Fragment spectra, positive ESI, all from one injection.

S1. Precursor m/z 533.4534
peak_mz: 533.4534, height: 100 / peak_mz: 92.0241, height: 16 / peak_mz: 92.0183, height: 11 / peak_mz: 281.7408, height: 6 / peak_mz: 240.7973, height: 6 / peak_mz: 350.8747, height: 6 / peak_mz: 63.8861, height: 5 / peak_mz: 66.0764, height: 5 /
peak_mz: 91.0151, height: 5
Composition C32H62NaO4+; not identified further. Another ion of the same compound would help confirm this. Observed at 0.8 min.

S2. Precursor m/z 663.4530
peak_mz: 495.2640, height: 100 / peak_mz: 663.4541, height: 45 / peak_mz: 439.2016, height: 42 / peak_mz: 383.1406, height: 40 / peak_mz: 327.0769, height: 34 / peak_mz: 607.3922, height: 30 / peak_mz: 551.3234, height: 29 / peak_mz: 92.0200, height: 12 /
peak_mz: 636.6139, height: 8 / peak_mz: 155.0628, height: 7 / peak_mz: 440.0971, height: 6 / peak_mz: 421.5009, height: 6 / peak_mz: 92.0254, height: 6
Composition C42H64O4P+; not identified further. A better scan would help confirm this. Observed at 0.8 min.

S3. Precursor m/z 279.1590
peak_mz: 149.0233, height: 100, ann: C8H5O3+ (loss of C8H18O) / peak_mz: 97.0053, height: 33 / peak_mz: 183.0414, height: 27 / peak_mz: 83.0497, height: 26, ann: C5H7O+ (loss of C11H16O3) / peak_mz: 82.9898, height: 24 / peak_mz: 201.0522, height: 22 / peak_mz: 119.0705, height: 20, ann: C5H11O3+ (loss of C11H12O) / peak_mz: 71.0498, height: 19, ann: C4H7O+ /
peak_mz: 215.0677, height: 16 / peak_mz: 197.0574, height: 14 / peak_mz: 101.0600, height: 13, ann: C5H9O2+ (loss of C11H14O2) / peak_mz: 135.0201, height: 9 / peak_mz: 153.0312, height: 6 / peak_mz: 117.0100, height: 6 / peak_mz: 229.0029, height: 5 / peak_mz: 57.0706, height: 5, ann: C4H9+ /
peak_mz: 219.0560, height: 4 / peak_mz: 165.0306, height: 4
Likely formula C16H22O4 ([M+H]+, ion C16H23O4+). Likely class: Benzene and substituted derivatives. Observed at 1.5 min.
Ranked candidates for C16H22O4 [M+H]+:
  9% Octyl hydrogen phthalate, CCCCCCCCOC(=O)c1ccccc1C(=O)O
  7% Diisobutyl phthalate, CC(C)COC(=O)c1ccccc1C(=O)OCC(C)C
  6% Dibutyl phthalate, CCCCOC(=O)c1ccccc1C(=O)OCCCC
  78% none of these

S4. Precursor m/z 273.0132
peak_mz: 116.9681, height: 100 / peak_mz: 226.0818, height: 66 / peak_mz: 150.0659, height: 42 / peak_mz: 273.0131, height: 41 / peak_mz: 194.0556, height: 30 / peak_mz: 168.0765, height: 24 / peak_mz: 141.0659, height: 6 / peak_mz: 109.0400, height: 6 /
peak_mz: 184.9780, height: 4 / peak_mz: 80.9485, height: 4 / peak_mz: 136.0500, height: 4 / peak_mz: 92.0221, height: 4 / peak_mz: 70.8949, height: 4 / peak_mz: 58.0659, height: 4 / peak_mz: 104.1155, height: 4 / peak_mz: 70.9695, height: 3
Likely inorganic or metal-containing ion. A better scan would help confirm this. Observed at 1.6 min.

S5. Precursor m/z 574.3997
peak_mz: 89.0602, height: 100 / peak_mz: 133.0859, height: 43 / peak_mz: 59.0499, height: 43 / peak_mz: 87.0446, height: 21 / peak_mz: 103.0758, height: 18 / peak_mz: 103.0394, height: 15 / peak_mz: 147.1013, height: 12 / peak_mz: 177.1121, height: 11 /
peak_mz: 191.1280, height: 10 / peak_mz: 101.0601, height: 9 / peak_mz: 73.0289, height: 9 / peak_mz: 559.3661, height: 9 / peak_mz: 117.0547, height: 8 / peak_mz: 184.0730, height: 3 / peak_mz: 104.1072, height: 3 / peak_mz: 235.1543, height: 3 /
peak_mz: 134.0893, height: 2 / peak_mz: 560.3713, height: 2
Fragments with one fitting formula: 133.0859 C6H13O3+, 117.0547 C5H9O3+, 103.0758 C5H11O2+, 103.0394 C4H7O3+, 101.0601 C5H9O2+, 89.0602 C4H9O2+, 87.0446 C4H7O2+, 73.0289 C3H5O2+. Commonly read as 133.0859 (polyethylene glycol unit), 89.0602 (polyethylene glycol unit), though other structures fit. Observed at 1.7 min.

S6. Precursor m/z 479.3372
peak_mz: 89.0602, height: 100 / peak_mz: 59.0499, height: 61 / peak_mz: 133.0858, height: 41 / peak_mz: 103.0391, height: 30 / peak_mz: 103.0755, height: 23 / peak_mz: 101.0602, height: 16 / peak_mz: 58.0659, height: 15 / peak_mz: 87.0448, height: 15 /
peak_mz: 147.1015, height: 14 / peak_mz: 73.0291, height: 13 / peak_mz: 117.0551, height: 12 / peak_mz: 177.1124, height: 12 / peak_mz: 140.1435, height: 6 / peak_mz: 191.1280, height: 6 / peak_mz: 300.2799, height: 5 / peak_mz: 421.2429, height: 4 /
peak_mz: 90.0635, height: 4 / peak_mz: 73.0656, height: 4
Fragments with one fitting formula: 147.1015 C7H15O3+, 140.1435 C9H18N+, 133.0858 C6H13O3+, 117.0551 C5H9O3+, 103.0755 C5H11O2+, 103.0391 C4H7O3+, 101.0602 C5H9O2+, 89.0602 C4H9O2+, 87.0448 C4H7O2+, 73.0291 C3H5O2+. Commonly read as 133.0858 (polyethylene glycol unit), 89.0602 (polyethylene glycol unit), though other structures fit. Observed at 1.7 min.

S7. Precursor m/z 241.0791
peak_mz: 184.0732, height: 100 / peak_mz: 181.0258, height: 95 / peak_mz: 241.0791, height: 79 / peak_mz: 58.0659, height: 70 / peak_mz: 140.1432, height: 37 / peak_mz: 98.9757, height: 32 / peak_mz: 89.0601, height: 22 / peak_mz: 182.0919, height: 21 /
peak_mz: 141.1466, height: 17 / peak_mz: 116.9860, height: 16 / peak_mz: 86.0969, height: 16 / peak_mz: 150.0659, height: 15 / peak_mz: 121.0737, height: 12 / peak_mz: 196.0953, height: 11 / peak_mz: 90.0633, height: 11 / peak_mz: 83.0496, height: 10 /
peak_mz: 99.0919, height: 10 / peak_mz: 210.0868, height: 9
Fragments with one fitting formula: 99.0919 C5H11N2+, 89.0601 C4H9O2+, 86.0969 C5H12N+, 83.0496 C5H7O+. Commonly read as 89.0601 (polyethylene glycol unit), though other structures fit. Observed at 1.8 min.

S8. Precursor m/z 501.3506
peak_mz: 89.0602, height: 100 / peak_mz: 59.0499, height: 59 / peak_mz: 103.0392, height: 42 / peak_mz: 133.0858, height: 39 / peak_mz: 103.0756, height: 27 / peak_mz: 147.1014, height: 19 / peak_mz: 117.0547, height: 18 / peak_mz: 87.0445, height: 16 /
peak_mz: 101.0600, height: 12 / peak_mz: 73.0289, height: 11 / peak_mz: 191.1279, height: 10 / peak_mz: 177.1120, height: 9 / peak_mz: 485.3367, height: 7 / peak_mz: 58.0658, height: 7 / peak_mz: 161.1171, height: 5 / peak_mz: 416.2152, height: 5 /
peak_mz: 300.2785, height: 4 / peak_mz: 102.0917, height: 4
Fragments with one fitting formula: 133.0858 C6H13O3+, 117.0547 C5H9O3+, 103.0756 C5H11O2+, 103.0392 C4H7O3+, 101.0600 C5H9O2+, 89.0602 C4H9O2+, 87.0445 C4H7O2+, 73.0289 C3H5O2+, 58.0658 C3H8N+. Commonly read as 133.0858 (polyethylene glycol unit), 89.0602 (polyethylene glycol unit), though other structures fit. Observed at 1.8 min.

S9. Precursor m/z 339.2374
peak_mz: 59.0499, height: 100, ann: C3H7O+ / peak_mz: 89.0602, height: 62, ann: C4H9O2+ / peak_mz: 103.0757, height: 50, ann: C5H11O2+ / peak_mz: 85.0289, height: 36, ann: C4H5O2+ / peak_mz: 147.1012, height: 30, ann: C7H15O3+ (loss of C9H20O4) / peak_mz: 339.2366, height: 24, ann: C16H35O7+ precursor / peak_mz: 101.0600, height: 12, ann: C5H9O2+ / peak_mz: 161.1167, height: 12, ann: C8H17O3+ (loss of C8H18O4) /
peak_mz: 235.1780, height: 8 / peak_mz: 205.1426, height: 8 / peak_mz: 321.1993, height: 7 / peak_mz: 251.1247, height: 6 / peak_mz: 60.0814, height: 6 / peak_mz: 87.0444, height: 6, ann: C4H7O2+ / peak_mz: 135.1167, height: 5, ann: C10H15+ / peak_mz: 81.0704, height: 5, ann: C6H9+ /
peak_mz: 193.0836, height: 5 / peak_mz: 58.0659, height: 5
Likely formula C16H34O7 ([M+H]+, ion C16H35O7+). Observed at 1.8 min.

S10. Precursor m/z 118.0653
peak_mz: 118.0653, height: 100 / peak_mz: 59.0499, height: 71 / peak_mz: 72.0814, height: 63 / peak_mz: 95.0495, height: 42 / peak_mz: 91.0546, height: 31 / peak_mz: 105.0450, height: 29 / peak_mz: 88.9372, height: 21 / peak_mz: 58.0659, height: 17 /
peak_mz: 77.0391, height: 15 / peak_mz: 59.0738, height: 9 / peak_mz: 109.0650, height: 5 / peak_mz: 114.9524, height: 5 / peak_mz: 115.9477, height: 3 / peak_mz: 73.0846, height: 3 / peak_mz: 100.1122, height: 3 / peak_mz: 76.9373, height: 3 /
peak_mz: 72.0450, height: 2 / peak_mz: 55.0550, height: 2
Ion formula probably C8H8N+. May be an in-source fragment. Observed at 1.9 min.

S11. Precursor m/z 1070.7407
peak_mz: 89.0602, height: 100, ann: C4H9O2+ / peak_mz: 1070.7396, height: 76, ann: C51H108NO21+ precursor / peak_mz: 133.0858, height: 24, ann: C6H13O3+ / peak_mz: 145.1221, height: 23, ann: C8H17O2+ / peak_mz: 101.0964, height: 20, ann: C6H13O+ / peak_mz: 87.0446, height: 15, ann: C4H7O2+ / peak_mz: 103.0757, height: 12, ann: C5H11O2+ / peak_mz: 189.1488, height: 10, ann: C10H21O3+ /
peak_mz: 101.0602, height: 9, ann: C5H9O2+ / peak_mz: 177.1119, height: 8, ann: C8H17O4+ / peak_mz: 159.1383, height: 7, ann: C9H19O2+ / peak_mz: 117.0914, height: 5, ann: C6H13O2+ / peak_mz: 147.1023, height: 5, ann: C7H15O3+ / peak_mz: 87.0810, height: 5, ann: C5H11O+ / peak_mz: 85.0654, height: 5, ann: C5H9O+ / peak_mz: 203.1645, height: 4, ann: C11H23O3+ /
peak_mz: 83.0860, height: 4, ann: C6H11+ / peak_mz: 129.0910, height: 4
Ion formula probably C51H108NO21+. Observed at 2.0 min.

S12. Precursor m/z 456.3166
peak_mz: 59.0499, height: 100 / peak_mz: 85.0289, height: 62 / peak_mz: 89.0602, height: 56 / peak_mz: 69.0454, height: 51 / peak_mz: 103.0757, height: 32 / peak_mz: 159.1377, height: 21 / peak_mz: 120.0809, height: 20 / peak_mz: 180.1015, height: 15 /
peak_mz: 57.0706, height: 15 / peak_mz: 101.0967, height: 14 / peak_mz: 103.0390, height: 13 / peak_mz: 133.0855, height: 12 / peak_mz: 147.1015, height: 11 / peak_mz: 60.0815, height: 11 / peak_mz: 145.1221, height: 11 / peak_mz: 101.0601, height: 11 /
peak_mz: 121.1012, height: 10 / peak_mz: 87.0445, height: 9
Fragments with one fitting formula: 147.1015 C7H15O3+, 121.1012 C9H13+, 120.0809 C8H10N+, 103.0757 C5H11O2+, 103.0390 C4H7O3+, 101.0967 C6H13O+, 101.0601 C5H9O2+, 89.0602 C4H9O2+, 87.0445 C4H7O2+, 85.0289 C4H5O2+, 69.0454 C3H5N2+, 60.0815 C3H10N+, 57.0706 C4H9+. Commonly read as 120.0809 (phenylalanine immonium), 89.0602 (polyethylene glycol unit), 85.0289 (the acylcarnitine marker), though other structures fit. Observed at 2.0 min.

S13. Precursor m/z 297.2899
peak_mz: 297.2896, height: 100, ann: C18H37N2O+ precursor / peak_mz: 84.0812, height: 66, ann: C5H10N+ / peak_mz: 123.1168, height: 50, ann: C9H15+ (loss of C9H22N2O) / peak_mz: 58.0659, height: 36, ann: C3H8N+ / peak_mz: 224.1999, height: 23 / peak_mz: 133.0647, height: 19 / peak_mz: 81.0703, height: 11, ann: C6H9+ / peak_mz: 95.0857, height: 8, ann: C7H11+ /
peak_mz: 280.2635, height: 8, ann: C18H34NO+ (loss of NH3) / peak_mz: 158.1536, height: 8, ann: C9H20NO+ (loss of C9H17N) / peak_mz: 274.9687, height: 6 / peak_mz: 109.1013, height: 6, ann: C8H13+ (loss of C10H24N2O) / peak_mz: 123.0239, height: 5 / peak_mz: 134.0681, height: 3 / peak_mz: 57.0706, height: 3, ann: C4H9+ / peak_mz: 121.1016, height: 3, ann: C9H13+ (loss of C9H24N2O) /
peak_mz: 123.0806, height: 3, ann: C8H11O+ (loss of C10H26N2) / peak_mz: 59.0497, height: 3, ann: C3H7O+
[M+H]+ of C18H36N2O; best candidate, uncertain: N-(2,2,6,6-tetramethylpiperidin-4-yl)nonanamide, CCCCCCCCC(=O)NC1CC(C)(C)NC(C)(C)C1. Likely class: Fatty Acyls. Observed at 2.0 min.
Ranked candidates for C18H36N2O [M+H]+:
  64% N-(2,2,6,6-tetramethylpiperidin-4-yl)nonanamide, CCCCCCCCC(=O)NC1CC(C)(C)NC(C)(C)C1
  4% CC1(C)CC(OC2CC(C)(C)NC(C)(C)C2)CC(C)(C)N1
  32% none of these

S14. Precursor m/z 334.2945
peak_mz: 334.2951, height: 100, ann: C18H40NO4+ precursor / peak_mz: 272.2583, height: 39, ann: C16H34NO2+ (loss of C2H6O2) / peak_mz: 92.0220, height: 18 / peak_mz: 228.2324, height: 12, ann: C14H30NO+ (loss of C4H10O3) / peak_mz: 132.1020, height: 5, ann: C6H14NO2+ / peak_mz: 57.0706, height: 4, ann: C4H9+ / peak_mz: 146.1167, height: 4 / peak_mz: 306.1602, height: 4 /
peak_mz: 85.0650, height: 4, ann: C5H9O+ / peak_mz: 70.0657, height: 4, ann: C4H8N+ / peak_mz: 59.0612, height: 3 / peak_mz: 115.0755, height: 3, ann: C6H11O2+ / peak_mz: 277.1425, height: 3 / peak_mz: 108.0820, height: 3, ann: C7H10N+ / peak_mz: 88.0761, height: 3, ann: C4H10NO+ / peak_mz: 303.1688, height: 3 /
peak_mz: 97.0650, height: 3, ann: C6H9O+ / peak_mz: 247.0133, height: 3
Tentatively 2-[2-[decyl-[2-(2-hydroxyethoxy)ethyl]amino]ethoxy]ethanol, CCCCCCCCCCN(CCOCCO)CCOCCO or a related isomer (C18H39NO4, [M+H]+). A better scan would help confirm this. Observed at 2.0 min.
Ranked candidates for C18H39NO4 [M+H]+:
  57% 2-[2-[decyl-[2-(2-hydroxyethoxy)ethyl]amino]ethoxy]ethanol, CCCCCCCCCCN(CCOCCO)CCOCCO
  43% none of these

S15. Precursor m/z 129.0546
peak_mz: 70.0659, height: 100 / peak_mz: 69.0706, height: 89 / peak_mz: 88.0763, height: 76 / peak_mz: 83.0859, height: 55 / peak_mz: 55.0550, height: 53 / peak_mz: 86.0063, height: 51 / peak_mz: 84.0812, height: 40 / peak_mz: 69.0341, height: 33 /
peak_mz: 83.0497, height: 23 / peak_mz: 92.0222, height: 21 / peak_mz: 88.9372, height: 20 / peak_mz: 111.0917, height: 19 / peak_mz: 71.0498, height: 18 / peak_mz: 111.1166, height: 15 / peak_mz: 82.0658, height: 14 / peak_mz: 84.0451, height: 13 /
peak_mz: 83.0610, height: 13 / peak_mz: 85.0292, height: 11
Precursor loses CH2O2 to 83.0497, C2H4O2 to 69.0341, C2H2O3 to 55.0550. Fragments with one fitting formula: 84.0451 C4H6NO+, 83.0610 C4H7N2+, 83.0497 C5H7O+, 71.0498 C4H7O+, 69.0341 C4H5O+. Observed at 2.0 min.

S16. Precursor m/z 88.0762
peak_mz: 88.0762, height: 100, ann: C4H10NO+ precursor / peak_mz: 70.0658, height: 30, ann: C4H8N+ (loss of H2O) / peak_mz: 72.0451, height: 11, ann: C3H6NO+ (loss of CH4) / peak_mz: 72.9988, height: 2 / peak_mz: 72.0813, height: 1 / peak_mz: 83.9799, height: 1
Likely formula C4H9NO ([M+H]+, ion C4H10NO+). Observed at 2.0 min.

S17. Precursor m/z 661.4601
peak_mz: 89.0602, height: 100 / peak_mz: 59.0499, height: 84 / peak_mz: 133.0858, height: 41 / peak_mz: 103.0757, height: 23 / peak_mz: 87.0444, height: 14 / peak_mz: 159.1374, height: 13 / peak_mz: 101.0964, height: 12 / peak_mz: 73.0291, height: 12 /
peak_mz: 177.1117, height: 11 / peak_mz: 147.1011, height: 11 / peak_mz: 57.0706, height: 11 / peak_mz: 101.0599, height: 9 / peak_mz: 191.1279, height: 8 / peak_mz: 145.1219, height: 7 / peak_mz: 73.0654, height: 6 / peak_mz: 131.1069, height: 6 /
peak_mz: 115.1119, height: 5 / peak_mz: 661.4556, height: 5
Fragments with one fitting formula: 133.0858 C6H13O3+, 131.1069 C7H15O2+, 115.1119 C7H15O+, 103.0757 C5H11O2+, 101.0964 C6H13O+, 101.0599 C5H9O2+, 89.0602 C4H9O2+, 87.0444 C4H7O2+, 73.0654 C4H9O+, 73.0291 C3H5O2+. Commonly read as 133.0858 (polyethylene glycol unit), 89.0602 (polyethylene glycol unit), though other structures fit. Observed at 2.1 min.

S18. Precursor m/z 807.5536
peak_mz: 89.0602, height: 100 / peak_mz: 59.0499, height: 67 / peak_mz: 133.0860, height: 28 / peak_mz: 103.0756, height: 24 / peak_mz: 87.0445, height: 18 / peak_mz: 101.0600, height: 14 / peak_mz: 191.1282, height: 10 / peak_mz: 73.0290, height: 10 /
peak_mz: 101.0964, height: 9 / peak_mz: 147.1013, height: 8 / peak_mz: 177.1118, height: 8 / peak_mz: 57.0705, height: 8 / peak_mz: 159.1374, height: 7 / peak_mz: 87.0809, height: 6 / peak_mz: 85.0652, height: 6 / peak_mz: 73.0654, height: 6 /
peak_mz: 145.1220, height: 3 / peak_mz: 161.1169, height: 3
Fragments with one fitting formula: 133.0860 C6H13O3+, 103.0756 C5H11O2+, 101.0964 C6H13O+, 101.0600 C5H9O2+, 89.0602 C4H9O2+, 87.0809 C5H11O+, 87.0445 C4H7O2+, 85.0652 C5H9O+, 73.0654 C4H9O+, 73.0290 C3H5O2+, 57.0705 C4H9+. Commonly read as 133.0860 (polyethylene glycol unit), 89.0602 (polyethylene glycol unit), though other structures fit. Observed at 2.1 min.

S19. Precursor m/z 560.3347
peak_mz: 184.0731, height: 100, ann: C5H15NO4P+ / peak_mz: 104.1073, height: 73, ann: C5H14NO+ / peak_mz: 542.3235, height: 48 / peak_mz: 86.0969, height: 29, ann: C5H12N+ / peak_mz: 124.9997, height: 12, ann: C2H6O4P+ / peak_mz: 60.0815, height: 8, ann: C3H10N+ / peak_mz: 543.3274, height: 5 / peak_mz: 89.0602, height: 4 /
peak_mz: 524.3130, height: 4 / peak_mz: 59.0499, height: 3 / peak_mz: 71.0737, height: 2 / peak_mz: 185.0763, height: 2 / peak_mz: 258.1100, height: 2 / peak_mz: 92.0198, height: 2 / peak_mz: 560.3346, height: 1, ann: C28H51NO8P+ precursor
Likely formula C28H50NO8P ([M+H]+, ion C28H51NO8P+). Likely class: Glycerophospholipids. Observed at 2.1 min.

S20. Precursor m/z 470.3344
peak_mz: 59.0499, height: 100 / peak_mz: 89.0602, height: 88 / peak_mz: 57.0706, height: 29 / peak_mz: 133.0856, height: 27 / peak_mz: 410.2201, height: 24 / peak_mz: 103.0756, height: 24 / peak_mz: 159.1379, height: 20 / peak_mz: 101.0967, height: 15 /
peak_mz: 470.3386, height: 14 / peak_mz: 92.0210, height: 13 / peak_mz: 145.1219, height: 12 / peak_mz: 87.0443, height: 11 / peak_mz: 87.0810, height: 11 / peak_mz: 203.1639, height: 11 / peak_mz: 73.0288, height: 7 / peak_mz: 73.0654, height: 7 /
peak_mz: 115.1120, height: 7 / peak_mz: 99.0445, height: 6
Fragments with one fitting formula: 159.1379 C9H19O2+, 115.1120 C7H15O+, 103.0756 C5H11O2+, 101.0967 C6H13O+, 99.0445 C5H7O2+, 89.0602 C4H9O2+, 87.0810 C5H11O+, 87.0443 C4H7O2+, 73.0654 C4H9O+, 73.0288 C3H5O2+. Commonly read as 89.0602 (polyethylene glycol unit), though other structures fit. Observed at 2.1 min.

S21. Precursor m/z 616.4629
peak_mz: 89.0602, height: 100, ann: C4H9O2+ / peak_mz: 59.0499, height: 44, ann: C3H7O+ / peak_mz: 145.1222, height: 35, ann: C8H17O2+ / peak_mz: 101.0965, height: 32, ann: C6H13O+ / peak_mz: 616.4634, height: 22, ann: C30H66NO11+ precursor / peak_mz: 57.0707, height: 19, ann: C4H9+ / peak_mz: 203.1639, height: 19, ann: C11H23O3+ / peak_mz: 103.0757, height: 18, ann: C5H11O2+ /
peak_mz: 159.1378, height: 16, ann: C9H19O2+ / peak_mz: 189.1483, height: 12, ann: C10H21O3+ / peak_mz: 87.0810, height: 10, ann: C5H11O+ / peak_mz: 131.1067, height: 10, ann: C7H15O2+ / peak_mz: 55.0550, height: 9, ann: C4H7+ / peak_mz: 83.0861, height: 9, ann: C6H11+ / peak_mz: 133.0860, height: 9, ann: C6H13O3+ / peak_mz: 147.1015, height: 8, ann: C7H15O3+ /
peak_mz: 87.0446, height: 8, ann: C4H7O2+ / peak_mz: 599.4355, height: 6
Tentatively CCCCCCCCCCOCCOCCOCCOCCOCCOCCOCCOCCOCCOCCO or a related isomer (C30H62O11, [M+NH4]+). Likely class: Organooxygen compounds. Observed at 2.2 min.

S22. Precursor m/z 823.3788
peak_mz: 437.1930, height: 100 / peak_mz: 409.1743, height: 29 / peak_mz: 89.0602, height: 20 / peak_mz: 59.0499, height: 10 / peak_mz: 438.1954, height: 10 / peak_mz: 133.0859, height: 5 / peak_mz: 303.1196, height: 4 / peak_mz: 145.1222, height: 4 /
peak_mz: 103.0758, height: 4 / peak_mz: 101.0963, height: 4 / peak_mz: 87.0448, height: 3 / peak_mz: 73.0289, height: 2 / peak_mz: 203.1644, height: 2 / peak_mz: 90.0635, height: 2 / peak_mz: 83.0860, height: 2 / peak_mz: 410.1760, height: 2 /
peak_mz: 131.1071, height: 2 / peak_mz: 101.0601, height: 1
Fragments with one fitting formula: 133.0859 C6H13O3+, 89.0602 C4H9O2+. Commonly read as 89.0602 (polyethylene glycol unit), though other structures fit. Observed at 2.3 min.

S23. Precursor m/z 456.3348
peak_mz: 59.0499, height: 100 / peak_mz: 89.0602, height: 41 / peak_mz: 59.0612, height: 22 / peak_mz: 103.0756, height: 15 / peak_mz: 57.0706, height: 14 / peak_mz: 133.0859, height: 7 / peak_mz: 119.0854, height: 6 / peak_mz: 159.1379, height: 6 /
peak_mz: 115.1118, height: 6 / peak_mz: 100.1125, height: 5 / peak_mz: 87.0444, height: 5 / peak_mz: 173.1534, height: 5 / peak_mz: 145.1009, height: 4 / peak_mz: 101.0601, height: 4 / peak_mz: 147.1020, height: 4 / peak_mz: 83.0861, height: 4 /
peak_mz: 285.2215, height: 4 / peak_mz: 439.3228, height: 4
Fragments with one fitting formula: 159.1379 C9H19O2+, 133.0859 C6H13O3+, 119.0854 C9H11+, 115.1118 C7H15O+, 103.0756 C5H11O2+, 100.1125 C6H14N+, 89.0602 C4H9O2+, 87.0444 C4H7O2+. Commonly read as 89.0602 (polyethylene glycol unit), though other structures fit. Observed at 2.3 min.

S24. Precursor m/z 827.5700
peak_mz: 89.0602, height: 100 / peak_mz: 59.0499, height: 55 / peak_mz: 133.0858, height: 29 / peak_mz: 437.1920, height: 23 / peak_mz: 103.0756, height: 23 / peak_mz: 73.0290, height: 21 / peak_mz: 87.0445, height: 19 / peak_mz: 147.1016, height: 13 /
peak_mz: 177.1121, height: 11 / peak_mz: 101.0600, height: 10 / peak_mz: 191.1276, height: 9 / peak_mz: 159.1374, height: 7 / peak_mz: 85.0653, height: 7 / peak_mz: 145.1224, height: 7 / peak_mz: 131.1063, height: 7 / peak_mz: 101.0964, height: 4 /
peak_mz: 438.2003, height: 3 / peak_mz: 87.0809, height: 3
Fragments with one fitting formula: 147.1016 C7H15O3+, 145.1224 C8H17O2+, 133.0858 C6H13O3+, 103.0756 C5H11O2+, 101.0600 C5H9O2+, 89.0602 C4H9O2+, 87.0445 C4H7O2+, 85.0653 C5H9O+, 73.0290 C3H5O2+. Commonly read as 133.0858 (polyethylene glycol unit), 89.0602 (polyethylene glycol unit), though other structures fit. Observed at 2.4 min.

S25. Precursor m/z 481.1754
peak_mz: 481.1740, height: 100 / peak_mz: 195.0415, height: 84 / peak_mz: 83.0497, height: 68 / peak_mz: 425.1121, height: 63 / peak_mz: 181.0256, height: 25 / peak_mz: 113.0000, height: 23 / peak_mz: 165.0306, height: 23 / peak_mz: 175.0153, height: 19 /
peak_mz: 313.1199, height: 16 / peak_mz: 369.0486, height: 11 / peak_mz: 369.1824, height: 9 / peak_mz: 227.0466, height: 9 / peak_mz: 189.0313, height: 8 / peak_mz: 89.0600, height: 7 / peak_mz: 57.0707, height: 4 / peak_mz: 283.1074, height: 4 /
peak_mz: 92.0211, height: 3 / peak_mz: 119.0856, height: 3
Fragments with one fitting formula: 89.0600 C4H9O2+, 83.0497 C5H7O+. Observed at 2.5 min.

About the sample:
Species: Homo sapiens
Mass spectrometer: Q-Exactive MS
Study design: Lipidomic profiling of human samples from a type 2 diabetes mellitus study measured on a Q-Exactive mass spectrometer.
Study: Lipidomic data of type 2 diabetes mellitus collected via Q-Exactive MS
